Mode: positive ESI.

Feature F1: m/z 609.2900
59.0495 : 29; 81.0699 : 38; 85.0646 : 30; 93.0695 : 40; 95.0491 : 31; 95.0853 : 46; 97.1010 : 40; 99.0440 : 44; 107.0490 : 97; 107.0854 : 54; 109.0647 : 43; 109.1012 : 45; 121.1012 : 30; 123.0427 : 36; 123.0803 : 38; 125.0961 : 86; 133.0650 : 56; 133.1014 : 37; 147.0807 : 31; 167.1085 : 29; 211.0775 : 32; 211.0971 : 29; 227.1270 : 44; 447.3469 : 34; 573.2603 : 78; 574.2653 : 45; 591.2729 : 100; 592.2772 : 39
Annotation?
By mass alone: 133.1014 C10H13+, 121.1012 C9H13+, 109.1012 C8H13+, 107.0854 C8H11+, 97.1010 C7H13+, 95.0853 C7H11+, 93.0695 C7H9+, 81.0699 C6H9+, 59.0495 C3H7O+. RT = 5.0 min

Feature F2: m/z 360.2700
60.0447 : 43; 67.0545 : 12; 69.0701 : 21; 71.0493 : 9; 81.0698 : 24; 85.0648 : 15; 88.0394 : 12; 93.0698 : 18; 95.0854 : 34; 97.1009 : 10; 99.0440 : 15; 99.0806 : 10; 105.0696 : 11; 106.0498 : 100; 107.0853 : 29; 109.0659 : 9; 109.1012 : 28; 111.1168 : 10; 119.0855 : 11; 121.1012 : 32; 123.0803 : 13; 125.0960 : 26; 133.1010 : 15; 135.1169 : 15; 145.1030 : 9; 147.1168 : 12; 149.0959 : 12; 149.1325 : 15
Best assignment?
Tentative composition C17H39NNaO5+. This ion alone may not settle the call. Estimated probability 0.63. RT = 5.0 min.
Assigned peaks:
  60.0447 C2H6NO+
  67.0545 C5H7+
  69.0701 C5H9+
  71.0493 C4H7O+
  81.0698 C6H9+
  85.0648 C5H9O+
  88.0394 C3H6NO2+
  93.0698 C7H9+
  95.0854 C7H11+
  97.1009 C7H13+
  99.0440 C5H7O2+
  99.0806 C6H11O+
  105.0696 C8H9+
  106.0498 C3H8NO3+
  107.0853 C8H11+
  109.0659 C7H9O+
  109.1012 C8H13+
  111.1168 C8H15+
  119.0855 C9H11+
  121.1012 C9H13+
  133.1010 C10H13+
  135.1169 C10H15+
  147.1168 C11H15+
  149.0959 C10H13O+
  149.1325 C11H17+

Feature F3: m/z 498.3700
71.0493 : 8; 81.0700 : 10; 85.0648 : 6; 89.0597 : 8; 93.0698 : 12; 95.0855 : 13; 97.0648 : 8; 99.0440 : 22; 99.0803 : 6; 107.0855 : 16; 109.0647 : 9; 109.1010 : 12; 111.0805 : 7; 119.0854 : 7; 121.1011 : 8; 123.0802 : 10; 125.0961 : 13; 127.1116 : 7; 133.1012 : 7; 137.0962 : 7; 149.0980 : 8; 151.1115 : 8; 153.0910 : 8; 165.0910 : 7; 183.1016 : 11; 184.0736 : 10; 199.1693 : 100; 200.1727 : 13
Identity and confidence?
By mass alone: 133.1012 C10H13+, 121.1011 C9H13+, 119.0854 C9H11+, 109.1010 C8H13+, 107.0855 C8H11+, 95.0855 C7H11+, 93.0698 C7H9+, 89.0597 C4H9O2+, 81.0700 C6H9+. RT = 5.1 min

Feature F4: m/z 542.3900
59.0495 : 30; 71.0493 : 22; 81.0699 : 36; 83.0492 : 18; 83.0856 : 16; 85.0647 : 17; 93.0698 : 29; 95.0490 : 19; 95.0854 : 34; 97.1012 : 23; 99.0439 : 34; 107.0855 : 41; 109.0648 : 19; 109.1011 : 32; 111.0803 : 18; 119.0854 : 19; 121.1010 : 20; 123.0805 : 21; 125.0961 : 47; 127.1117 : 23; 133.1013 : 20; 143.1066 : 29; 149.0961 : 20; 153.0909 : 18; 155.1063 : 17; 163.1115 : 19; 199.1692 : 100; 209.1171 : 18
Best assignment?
By mass alone: 133.1013 C10H13+, 121.1010 C9H13+, 119.0854 C9H11+, 109.1011 C8H13+, 107.0855 C8H11+, 97.1012 C7H13+, 95.0854 C7H11+, 93.0698 C7H9+, 83.0856 C6H11+, 81.0699 C6H9+, 59.0495 C3H7O+. Candidate ion formulas, none certain: C26H56NO10+ (100% of fragment height). RT = 5.1 min

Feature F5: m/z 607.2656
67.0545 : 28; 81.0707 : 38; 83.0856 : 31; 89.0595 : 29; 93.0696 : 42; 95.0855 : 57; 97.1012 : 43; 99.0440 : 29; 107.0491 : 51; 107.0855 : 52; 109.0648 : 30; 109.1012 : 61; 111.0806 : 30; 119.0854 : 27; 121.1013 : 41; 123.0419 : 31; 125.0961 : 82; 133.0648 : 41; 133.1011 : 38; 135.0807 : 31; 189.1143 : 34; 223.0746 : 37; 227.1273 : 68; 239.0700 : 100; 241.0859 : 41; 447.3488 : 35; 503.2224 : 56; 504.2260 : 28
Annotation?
By mass alone: 133.1011 C10H13+, 121.1013 C9H13+, 119.0854 C9H11+, 109.1012 C8H13+, 107.0855 C8H11+, 97.1012 C7H13+, 95.0855 C7H11+, 93.0696 C7H9+, 89.0595 C4H9O2+, 83.0856 C6H11+, 81.0707 C6H9+, 67.0545 C5H7+. RT = 5.1 min

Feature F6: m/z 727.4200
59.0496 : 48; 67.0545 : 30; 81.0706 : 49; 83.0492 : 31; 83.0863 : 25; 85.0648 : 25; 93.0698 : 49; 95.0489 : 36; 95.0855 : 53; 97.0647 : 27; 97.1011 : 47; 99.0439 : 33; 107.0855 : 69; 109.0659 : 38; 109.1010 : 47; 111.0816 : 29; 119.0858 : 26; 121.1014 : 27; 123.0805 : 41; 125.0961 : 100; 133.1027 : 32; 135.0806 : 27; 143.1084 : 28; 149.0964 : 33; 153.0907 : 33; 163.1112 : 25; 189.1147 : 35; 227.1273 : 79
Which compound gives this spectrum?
By mass alone: 121.1014 C9H13+, 119.0858 C9H11+, 111.0816 C7H11O+, 109.1010 C8H13+, 109.0659 C7H9O+, 107.0855 C8H11+, 97.1011 C7H13+, 95.0855 C7H11+, 93.0698 C7H9+, 83.0863 C6H11+, 81.0706 C6H9+, 67.0545 C5H7+, 59.0496 C3H7O+. Candidate ion formulas, none certain: C45H59O8+ (91% of fragment height). RT = 5.1 min

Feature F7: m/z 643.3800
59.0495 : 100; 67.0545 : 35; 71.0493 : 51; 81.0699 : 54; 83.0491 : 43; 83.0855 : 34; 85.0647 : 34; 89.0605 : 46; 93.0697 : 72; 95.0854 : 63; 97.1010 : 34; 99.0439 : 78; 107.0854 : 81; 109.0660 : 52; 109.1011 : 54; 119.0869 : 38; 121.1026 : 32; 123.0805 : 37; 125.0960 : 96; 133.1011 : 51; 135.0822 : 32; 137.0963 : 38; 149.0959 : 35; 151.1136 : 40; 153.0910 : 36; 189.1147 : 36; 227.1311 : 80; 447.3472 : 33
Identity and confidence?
By mass alone: 133.1011 C10H13+, 109.1011 C8H13+, 109.0660 C7H9O+, 107.0854 C8H11+, 97.1010 C7H13+, 95.0854 C7H11+, 93.0697 C7H9+, 89.0605 C4H9O2+, 83.0855 C6H11+, 81.0699 C6H9+, 67.0545 C5H7+, 59.0495 C3H7O+. RT = 5.1 min

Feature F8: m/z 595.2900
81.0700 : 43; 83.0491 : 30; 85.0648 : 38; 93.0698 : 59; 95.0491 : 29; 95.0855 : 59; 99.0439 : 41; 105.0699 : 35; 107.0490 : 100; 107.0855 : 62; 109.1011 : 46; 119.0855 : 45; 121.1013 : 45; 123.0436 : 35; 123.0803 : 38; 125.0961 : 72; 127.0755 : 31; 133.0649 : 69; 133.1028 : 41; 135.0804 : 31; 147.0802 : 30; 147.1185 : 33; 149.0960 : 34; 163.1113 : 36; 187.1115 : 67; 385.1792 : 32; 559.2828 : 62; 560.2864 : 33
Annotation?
By mass alone: 121.1013 C9H13+, 119.0855 C9H11+, 109.1011 C8H13+, 107.0855 C8H11+, 105.0699 C8H9+, 95.0855 C7H11+, 93.0698 C7H9+, 81.0700 C6H9+. RT = 5.1 min

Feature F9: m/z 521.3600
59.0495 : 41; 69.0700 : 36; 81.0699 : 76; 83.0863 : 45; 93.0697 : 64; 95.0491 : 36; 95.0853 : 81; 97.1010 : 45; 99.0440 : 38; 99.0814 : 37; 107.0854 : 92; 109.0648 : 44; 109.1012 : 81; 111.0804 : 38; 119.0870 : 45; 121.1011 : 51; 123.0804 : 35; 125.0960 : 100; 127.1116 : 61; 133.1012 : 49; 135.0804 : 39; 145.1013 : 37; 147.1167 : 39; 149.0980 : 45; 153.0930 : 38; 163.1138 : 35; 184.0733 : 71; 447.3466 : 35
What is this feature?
By mass alone: 147.1167 C11H15+, 145.1013 C11H13+, 133.1012 C10H13+, 121.1011 C9H13+, 109.1012 C8H13+, 107.0854 C8H11+, 99.0814 C6H11O+, 97.1010 C7H13+, 95.0853 C7H11+, 93.0697 C7H9+, 83.0863 C6H11+, 81.0699 C6H9+, 69.0700 C5H9+, 59.0495 C3H7O+. RT = 5.1 min

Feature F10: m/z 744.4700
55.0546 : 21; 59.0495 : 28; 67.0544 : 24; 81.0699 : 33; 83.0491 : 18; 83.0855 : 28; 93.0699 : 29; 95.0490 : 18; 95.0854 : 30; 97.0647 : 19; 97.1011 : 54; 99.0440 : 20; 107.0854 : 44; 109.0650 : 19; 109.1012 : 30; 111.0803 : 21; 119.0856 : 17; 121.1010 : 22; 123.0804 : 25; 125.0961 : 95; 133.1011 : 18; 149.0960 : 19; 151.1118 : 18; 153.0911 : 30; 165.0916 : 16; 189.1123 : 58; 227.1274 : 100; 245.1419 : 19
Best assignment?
Tentative composition C39H73KNNaO6P+. This ion alone may not settle the call. Estimated probability 0.75. RT = 5.1 min.
Assigned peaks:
  55.0546 C4H7+
  59.0495 C3H7O+
  67.0544 C5H7+
  81.0699 C6H9+
  83.0491 C5H7O+
  83.0855 C6H11+
  93.0699 C7H9+
  95.0490 C6H7O+
  95.0854 C7H11+
  97.0647 C6H9O+
  97.1011 C7H13+
  99.0440 C5H7O2+
  107.0854 C8H11+
  109.0650 C7H9O+
  109.1012 C8H13+
  111.0803 C7H11O+
  119.0856 C9H11+
  121.1010 C9H13+
  133.1011 C10H13+
  149.0960 C10H13O+
  151.1118 C10H15O+
  153.0911 C9H13O2+
  165.0916 C10H13O2+

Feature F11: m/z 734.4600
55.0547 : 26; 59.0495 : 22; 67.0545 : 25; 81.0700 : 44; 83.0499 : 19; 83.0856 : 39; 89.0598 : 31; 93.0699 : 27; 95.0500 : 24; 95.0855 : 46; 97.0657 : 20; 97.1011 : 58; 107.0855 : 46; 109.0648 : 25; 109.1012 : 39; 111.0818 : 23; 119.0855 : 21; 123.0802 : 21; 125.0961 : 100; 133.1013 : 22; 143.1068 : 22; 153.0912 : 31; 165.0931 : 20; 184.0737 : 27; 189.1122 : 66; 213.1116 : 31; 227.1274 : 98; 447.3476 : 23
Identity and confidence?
By mass alone: 133.1013 C10H13+, 119.0855 C9H11+, 109.1012 C8H13+, 107.0855 C8H11+, 97.1011 C7H13+, 97.0657 C6H9O+, 95.0855 C7H11+, 95.0500 C6H7O+, 93.0699 C7H9+, 89.0598 C4H9O2+, 83.0856 C6H11+, 83.0499 C5H7O+, 81.0700 C6H9+, 67.0545 C5H7+, 59.0495 C3H7O+, 55.0547 C4H7+. Candidate ion formulas, none certain: C37H69NO11P+ (96% of fragment height). RT = 5.1 min

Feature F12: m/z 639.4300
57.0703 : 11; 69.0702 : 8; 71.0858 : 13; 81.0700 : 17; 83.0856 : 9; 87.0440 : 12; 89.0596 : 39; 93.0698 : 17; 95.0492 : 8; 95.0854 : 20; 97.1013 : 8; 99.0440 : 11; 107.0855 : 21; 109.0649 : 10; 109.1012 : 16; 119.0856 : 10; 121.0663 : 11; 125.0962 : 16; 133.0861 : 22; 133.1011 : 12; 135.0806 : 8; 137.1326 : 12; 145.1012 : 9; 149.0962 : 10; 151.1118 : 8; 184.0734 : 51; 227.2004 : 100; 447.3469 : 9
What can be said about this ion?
By mass alone: 145.1012 C11H13+, 137.1326 C10H17+, 133.1011 C10H13+, 119.0856 C9H11+, 109.1012 C8H13+, 107.0855 C8H11+, 97.1013 C7H13+, 95.0854 C7H11+, 93.0698 C7H9+, 89.0596 C4H9O2+, 87.0440 C4H7O2+, 83.0856 C6H11+, 81.0700 C6H9+, 71.0858 C5H11+, 69.0702 C5H9+, 57.0703 C4H9+. RT = 5.3 min

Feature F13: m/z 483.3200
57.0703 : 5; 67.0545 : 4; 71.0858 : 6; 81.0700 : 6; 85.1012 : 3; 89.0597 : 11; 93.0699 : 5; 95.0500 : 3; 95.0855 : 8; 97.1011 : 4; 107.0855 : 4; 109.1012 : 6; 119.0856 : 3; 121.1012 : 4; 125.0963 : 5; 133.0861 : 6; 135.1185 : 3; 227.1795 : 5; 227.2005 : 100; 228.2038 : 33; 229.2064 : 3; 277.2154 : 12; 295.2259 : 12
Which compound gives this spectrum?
By mass alone: 109.1012 C8H13+, 95.0855 C7H11+, 89.0597 C4H9O2+, 81.0700 C6H9+, 71.0858 C5H11+, 57.0703 C4H9+. RT = 5.3 min

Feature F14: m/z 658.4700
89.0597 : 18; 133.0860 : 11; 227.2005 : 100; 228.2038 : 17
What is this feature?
Tentatively CCCCCCCCCCCC(=O)OCCOCCOCCOCCOCCOCCOCCOCCOCCOCCO or a related isomer (C32H64O12, [M+NH4]+). Estimated probability 0.69. RT = 5.3 min.
Ranked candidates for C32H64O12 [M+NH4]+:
  CCCCCCCCCCCC(=O)OCCOCCOCCOCCOCCOCCOCCOCCOCCOCCO, p=0.69
  not listed, p=0.31
Assigned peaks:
  89.0597 C4H9O2+
  133.0860 C6H13O3+
  227.2005 C14H27O2+

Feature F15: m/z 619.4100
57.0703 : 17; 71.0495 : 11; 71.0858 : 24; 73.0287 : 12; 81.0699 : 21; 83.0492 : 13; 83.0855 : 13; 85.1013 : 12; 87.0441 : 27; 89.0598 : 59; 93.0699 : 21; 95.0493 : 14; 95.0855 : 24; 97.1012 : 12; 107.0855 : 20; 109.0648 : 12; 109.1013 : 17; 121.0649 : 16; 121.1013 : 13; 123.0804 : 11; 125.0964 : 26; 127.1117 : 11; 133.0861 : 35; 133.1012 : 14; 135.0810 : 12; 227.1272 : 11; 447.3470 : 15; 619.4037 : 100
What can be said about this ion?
By mass alone: 133.1012 C10H13+, 121.1013 C9H13+, 109.1013 C8H13+, 107.0855 C8H11+, 97.1012 C7H13+, 95.0855 C7H11+, 93.0699 C7H9+, 89.0598 C4H9O2+, 87.0441 C4H7O2+, 85.1013 C6H13+, 83.0855 C6H11+, 81.0699 C6H9+, 73.0287 C3H5O2+, 71.0858 C5H11+, 57.0703 C4H9+. RT = 5.3 min

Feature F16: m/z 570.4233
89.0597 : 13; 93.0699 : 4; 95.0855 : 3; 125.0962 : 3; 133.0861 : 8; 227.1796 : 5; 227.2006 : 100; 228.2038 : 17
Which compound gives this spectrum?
Likely CCCCCCCCCCCC(=O)OCCOCCOCCOCCOCCOCCOCCOCCO or a close isomer (C28H56O10, [M+NH4]+). Estimated probability 0.73. RT = 5.3 min.
Ranked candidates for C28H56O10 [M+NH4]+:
  CCCCCCCCCCCC(=O)OCCOCCOCCOCCOCCOCCOCCOCCO, p=0.73
  not listed, p=0.27
Assigned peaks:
  89.0597 C4H9O2+
  133.0861 C6H13O3+
  227.1796 C17H23+
  227.2006 C14H27O2+

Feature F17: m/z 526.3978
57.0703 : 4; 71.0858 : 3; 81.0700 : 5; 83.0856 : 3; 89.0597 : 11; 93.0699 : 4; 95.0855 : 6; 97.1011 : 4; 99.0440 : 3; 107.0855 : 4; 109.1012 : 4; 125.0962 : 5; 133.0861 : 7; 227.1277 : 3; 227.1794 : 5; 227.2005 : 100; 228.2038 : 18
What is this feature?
Tentatively CCCCCCCCCCCC(=O)OCCOCCOCCOCCOCCOCCOCCO or a related isomer (C26H52O9, [M+NH4]+). Estimated probability 0.67. RT = 5.3 min.
Ranked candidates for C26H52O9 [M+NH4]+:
  CCCCCCCCCCCC(=O)OCCOCCOCCOCCOCCOCCOCCO, p=0.67
  not listed, p=0.33
Assigned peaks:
  81.0700 C6H9+
  89.0597 C4H9O2+
  93.0699 C7H9+
  95.0855 C7H11+
  109.1012 C8H13+
  133.0861 C6H13O3+
  227.1794 C17H23+
  227.2005 C14H27O2+

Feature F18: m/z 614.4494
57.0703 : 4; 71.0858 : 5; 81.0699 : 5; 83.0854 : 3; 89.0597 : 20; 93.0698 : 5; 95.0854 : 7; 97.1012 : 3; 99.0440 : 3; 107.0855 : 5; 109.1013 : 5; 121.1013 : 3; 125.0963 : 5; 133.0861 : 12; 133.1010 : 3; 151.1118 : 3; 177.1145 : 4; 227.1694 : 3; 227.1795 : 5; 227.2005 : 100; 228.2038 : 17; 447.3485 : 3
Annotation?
Tentatively CCCCCCCCCCCC(=O)OCCOCCOCCOCCOCCOCCOCCOCCOCCO or a related isomer (C30H60O11, [M+NH4]+). Likely class: Fatty Acyls. Estimated probability 0.58. RT = 5.3 min.
Ranked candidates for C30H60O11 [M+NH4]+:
  CCCCCCCCCCCC(=O)OCCOCCOCCOCCOCCOCCOCCOCCOCCO, p=0.58
  not listed, p=0.42
Assigned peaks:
  71.0858 C5H11+
  81.0699 C6H9+
  89.0597 C4H9O2+
  93.0698 C7H9+
  95.0854 C7H11+
  107.0855 C8H11+
  109.1013 C8H13+
  133.0861 C6H13O3+
  227.1795 C17H23+
  227.2005 C14H27O2+

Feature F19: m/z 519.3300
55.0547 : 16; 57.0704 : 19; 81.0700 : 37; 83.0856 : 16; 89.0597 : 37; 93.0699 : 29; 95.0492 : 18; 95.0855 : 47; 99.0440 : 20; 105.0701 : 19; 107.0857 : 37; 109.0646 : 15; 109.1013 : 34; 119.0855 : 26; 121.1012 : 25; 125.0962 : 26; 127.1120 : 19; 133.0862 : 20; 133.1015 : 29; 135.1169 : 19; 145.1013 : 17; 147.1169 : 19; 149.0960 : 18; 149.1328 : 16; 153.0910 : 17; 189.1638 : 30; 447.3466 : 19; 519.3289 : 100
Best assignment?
Tentative composition C30H47O7+. The call may need more than this one scan. Estimated probability 0.64. RT = 5.4 min.
Assigned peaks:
  55.0547 C4H7+
  57.0704 C4H9+
  81.0700 C6H9+
  83.0856 C6H11+
  93.0699 C7H9+
  95.0492 C6H7O+
  95.0855 C7H11+
  99.0440 C5H7O2+
  105.0701 C8H9+
  107.0857 C8H11+
  109.0646 C7H9O+
  109.1013 C8H13+
  119.0855 C9H11+
  121.1012 C9H13+
  127.1120 C8H15O+
  133.1015 C10H13+
  135.1169 C10H15+
  145.1013 C11H13+
  147.1169 C11H15+
  149.0960 C10H13O+
  149.1328 C11H17+
  153.0910 C9H13O2+
  189.1638 C14H21+
  447.3466 C28H47O4+ loss of C2O3
  519.3289 C30H47O7+ (precursor)

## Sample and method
Sample origin: Homo sapiens
MS platform: Q Exactive
Preparation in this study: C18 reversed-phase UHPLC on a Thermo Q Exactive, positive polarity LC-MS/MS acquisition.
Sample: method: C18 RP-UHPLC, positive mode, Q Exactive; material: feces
Title: ONR HumanStudy
